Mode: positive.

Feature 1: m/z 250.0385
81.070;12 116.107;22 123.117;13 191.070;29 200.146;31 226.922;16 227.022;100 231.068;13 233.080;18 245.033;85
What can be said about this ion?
By mass alone: 81.070 C6H9+. It comes off at 54 s.

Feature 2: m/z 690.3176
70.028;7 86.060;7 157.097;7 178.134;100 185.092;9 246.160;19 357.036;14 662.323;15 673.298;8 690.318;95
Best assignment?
Precursor loses CO to 662.323. By mass alone: 157.097 C7H13N2O2+, 86.060 C4H8NO+, 70.028 C3H4NO+. It comes off at 87 s.

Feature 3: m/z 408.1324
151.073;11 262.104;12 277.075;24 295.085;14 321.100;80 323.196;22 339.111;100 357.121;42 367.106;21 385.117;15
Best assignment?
Tentative composition C20H18F4N3O2+. It comes off at 155 s.
Assigned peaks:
- 151.073 = C7H10F3+
- 262.104 = C12H15F3NO2+
- 295.085 = C15H11F4N2+
- 321.100 = C17H13F4N2+
- 367.106 = C18H15F4N2O2+

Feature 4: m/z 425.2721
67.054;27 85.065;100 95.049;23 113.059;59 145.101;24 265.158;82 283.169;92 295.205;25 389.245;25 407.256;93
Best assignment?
By mass alone: 145.101 C11H13+, 113.059 C6H9O2+, 95.049 C6H7O+, 85.065 C5H9O+, 67.054 C5H7+. It comes off at 255 s.

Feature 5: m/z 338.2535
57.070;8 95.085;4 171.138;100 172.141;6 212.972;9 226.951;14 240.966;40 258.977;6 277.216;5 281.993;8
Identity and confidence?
Tentative composition C16H36NO6+. It comes off at 312 s.
Assigned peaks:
- 57.070 = C4H9+
- 95.085 = C7H11+
- 171.138 = C10H19O2+
Candidates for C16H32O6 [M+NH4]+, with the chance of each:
- CCCCC(CC)C(=O)OCCOCCOCCOCCO 38%
- none of these 62%

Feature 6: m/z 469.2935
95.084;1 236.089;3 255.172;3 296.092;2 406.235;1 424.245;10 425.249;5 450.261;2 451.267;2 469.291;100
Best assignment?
Not annotated. It comes off at 314 s.

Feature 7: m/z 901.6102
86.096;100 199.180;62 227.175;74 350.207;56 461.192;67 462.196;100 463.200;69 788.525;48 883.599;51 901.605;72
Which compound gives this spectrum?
Precursor loses H2O to 883.599. By mass alone: 86.096 C5H12N+. It comes off at 360 s.

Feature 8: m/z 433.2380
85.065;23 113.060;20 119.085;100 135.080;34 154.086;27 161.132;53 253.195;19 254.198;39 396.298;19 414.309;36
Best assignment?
By mass alone: 161.132 C12H17+, 154.086 C8H12NO2+, 135.080 C9H11O+, 119.085 C9H11+, 113.060 C6H9O2+, 85.065 C5H9O+. It comes off at 362 s.

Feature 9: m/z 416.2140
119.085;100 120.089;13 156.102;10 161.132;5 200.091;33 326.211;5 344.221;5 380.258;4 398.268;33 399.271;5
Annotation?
Tentative composition C24H31O6+. The selected precursor is its M+1 isotope peak. It comes off at 364 s.

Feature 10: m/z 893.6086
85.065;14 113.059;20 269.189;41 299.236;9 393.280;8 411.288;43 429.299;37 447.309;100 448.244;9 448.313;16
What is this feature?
Tentative composition C54H85O10+. It comes off at 368 s.
Assigned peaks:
- 85.065 = C5H9O+
- 113.059 = C6H9O2+
- 269.189 = C19H25O+
- 299.236 = C21H31O+
- 411.288 = C27H39O3+
- 429.299 = C27H41O4+
- 447.309 = C27H43O5+

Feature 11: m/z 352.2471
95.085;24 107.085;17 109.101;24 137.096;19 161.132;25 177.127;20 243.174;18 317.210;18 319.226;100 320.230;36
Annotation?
Ion formula C20H34NO4+; adduct and structure open. It comes off at 421 s.
Assigned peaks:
- 95.085 = C7H11+
- 107.085 = C8H11+
- 109.101 = C8H13+
- 137.096 = C9H13O+
- 161.132 = C12H17+
- 177.127 = C12H17O+
- 243.174 = C17H23O+
- 317.210 = C20H29O3+

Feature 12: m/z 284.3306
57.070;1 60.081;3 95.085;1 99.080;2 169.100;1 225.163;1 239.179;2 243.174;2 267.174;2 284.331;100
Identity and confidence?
Ion formula C19H42N+; adduct and structure open. This scan alone may not settle the call. It comes off at 454 s.

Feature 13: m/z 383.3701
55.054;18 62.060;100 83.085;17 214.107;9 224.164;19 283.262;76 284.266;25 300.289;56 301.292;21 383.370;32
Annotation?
By mass alone: 83.085 C6H11+, 62.060 C2H8NO+, 55.054 C4H7+. It comes off at 460 s.

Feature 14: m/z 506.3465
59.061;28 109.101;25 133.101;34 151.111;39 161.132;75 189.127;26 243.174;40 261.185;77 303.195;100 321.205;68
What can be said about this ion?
Tentative composition C29H48NO6+. It comes off at 462 s.
Assigned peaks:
- 109.101 = C8H13+
- 133.101 = C10H13+
- 151.111 = C10H15O+
- 161.132 = C12H17+
- 189.127 = C13H17O+
- 243.174 = C17H23O+
- 261.185 = C17H25O2+
- 303.195 = C19H27O3+
- 321.205 = C19H29O4+
Candidates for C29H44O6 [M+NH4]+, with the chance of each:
- CC(=O)OC1CC2C3(C)CCC4C(C)(C)CCCC4(C)C3CC(O)C2(C)C2C1=COC2OC(C)=O 18%
- none of these 82%

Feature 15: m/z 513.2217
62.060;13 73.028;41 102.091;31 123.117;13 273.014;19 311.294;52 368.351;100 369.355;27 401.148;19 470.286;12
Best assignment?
By mass alone: 123.117 C9H15+, 102.091 C5H12NO+, 73.028 C3H5O2+, 62.060 C2H8NO+. It comes off at 477 s.

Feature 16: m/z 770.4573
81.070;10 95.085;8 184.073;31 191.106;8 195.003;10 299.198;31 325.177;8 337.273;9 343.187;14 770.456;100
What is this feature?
By mass alone: 95.085 C7H11+, 81.070 C6H9+. It comes off at 520 s.

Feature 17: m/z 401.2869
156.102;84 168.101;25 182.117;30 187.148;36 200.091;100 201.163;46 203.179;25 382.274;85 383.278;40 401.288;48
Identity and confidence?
By mass alone: 156.102 C8H14NO2+. It comes off at 522 s.

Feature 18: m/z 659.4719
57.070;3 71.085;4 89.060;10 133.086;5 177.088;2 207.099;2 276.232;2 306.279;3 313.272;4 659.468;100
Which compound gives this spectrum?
Tentative composition C39H64NO7+. The selected precursor is its M+1 isotope peak. It comes off at 538 s.

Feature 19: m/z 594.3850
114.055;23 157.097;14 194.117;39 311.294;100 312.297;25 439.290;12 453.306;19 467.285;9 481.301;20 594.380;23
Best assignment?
C30H52N5O7+; most likely C30H51N5O7 as [M+H]+. No structure assigned. Class: Peptidomimetics. This scan alone may not settle the call. It comes off at 540 s.
Assigned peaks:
- 114.055 = C5H8NO2+
- 157.097 = C7H13N2O2+
- 194.117 = C11H16NO2+
- 311.294 = C20H39O2+
- 439.290 = C22H39N4O5+
- 453.306 = C23H41N4O5+
- 467.285 = C23H39N4O6+
- 481.301 = C24H41N4O6+
- 594.380 = precursor

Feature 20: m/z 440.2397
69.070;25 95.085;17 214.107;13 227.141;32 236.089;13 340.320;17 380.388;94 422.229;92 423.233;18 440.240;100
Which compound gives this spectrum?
Precursor loses H2O to 422.229. By mass alone: 95.085 C7H11+, 69.070 C5H9+. It comes off at 541 s.

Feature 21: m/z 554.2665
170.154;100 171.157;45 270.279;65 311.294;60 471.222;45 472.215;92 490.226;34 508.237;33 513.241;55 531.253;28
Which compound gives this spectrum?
By mass alone: 170.154 C10H20NO+. It comes off at 546 s.

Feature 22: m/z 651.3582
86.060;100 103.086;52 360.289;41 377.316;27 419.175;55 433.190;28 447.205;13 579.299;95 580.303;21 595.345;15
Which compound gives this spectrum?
By mass alone: 103.086 C4H11N2O+, 86.060 C4H8NO+. It comes off at 548 s.

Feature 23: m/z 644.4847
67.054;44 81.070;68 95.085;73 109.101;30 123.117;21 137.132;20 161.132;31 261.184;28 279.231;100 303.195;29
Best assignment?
By mass alone: 161.132 C12H17+, 137.132 C10H17+, 123.117 C9H15+, 109.101 C8H13+, 95.085 C7H11+, 81.070 C6H9+, 67.054 C5H7+. Ranked ion formulas (unconfirmed): C39H66NO6+ (score 0.15, explains 93%). It comes off at 549 s.

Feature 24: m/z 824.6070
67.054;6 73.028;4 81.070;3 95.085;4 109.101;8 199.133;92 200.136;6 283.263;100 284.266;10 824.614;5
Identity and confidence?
By mass alone: 109.101 C8H13+, 67.054 C5H7+. It comes off at 556 s.

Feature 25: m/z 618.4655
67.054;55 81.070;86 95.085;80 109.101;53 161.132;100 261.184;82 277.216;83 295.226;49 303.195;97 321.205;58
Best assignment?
By mass alone: 161.132 C12H17+, 109.101 C8H13+, 95.085 C7H11+, 81.070 C6H9+, 67.054 C5H7+. It comes off at 568 s.

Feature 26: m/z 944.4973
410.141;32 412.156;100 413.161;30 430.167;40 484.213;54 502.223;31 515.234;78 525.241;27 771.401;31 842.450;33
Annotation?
Unknown. It comes off at 643 s.

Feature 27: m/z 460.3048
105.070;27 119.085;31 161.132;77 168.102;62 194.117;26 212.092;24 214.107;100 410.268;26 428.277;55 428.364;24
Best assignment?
C27H42NO5+; most likely C27H41NO5 as [M+H]+. No structure assigned. It comes off at 647 s.
Assigned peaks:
- 105.070 = C8H9+
- 119.085 = C9H11+
- 161.132 = C12H17+
- 168.102 = C9H14NO2+
- 194.117 = C11H16NO2+
- 212.092 = C10H14NO4+
- 214.107 = C10H16NO4+
- 410.268 = C26H36NO3+

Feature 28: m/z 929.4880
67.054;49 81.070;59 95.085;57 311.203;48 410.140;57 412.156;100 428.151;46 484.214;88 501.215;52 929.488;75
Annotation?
By mass alone: 95.085 C7H11+, 81.070 C6H9+, 67.054 C5H7+. It comes off at 681 s.

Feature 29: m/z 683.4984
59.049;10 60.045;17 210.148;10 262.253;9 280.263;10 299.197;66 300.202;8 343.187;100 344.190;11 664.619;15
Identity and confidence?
By mass alone: 60.045 C2H6NO+, 59.049 C3H7O+. It comes off at 696 s.

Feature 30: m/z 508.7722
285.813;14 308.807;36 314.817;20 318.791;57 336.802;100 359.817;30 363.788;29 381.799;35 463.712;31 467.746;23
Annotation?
Likely inorganic or metal-containing ion. It comes off at 745 s.

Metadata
Source: Alternaria
Acquired on: Q Exactive
Method: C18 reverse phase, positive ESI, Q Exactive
Material: fungal culture extract
Time: 3 weeks
Extract: ethyl acetate
Dataset: Chemical and Genetic Fungal Diversity
Keywords: LCMS, ALTERNARIA
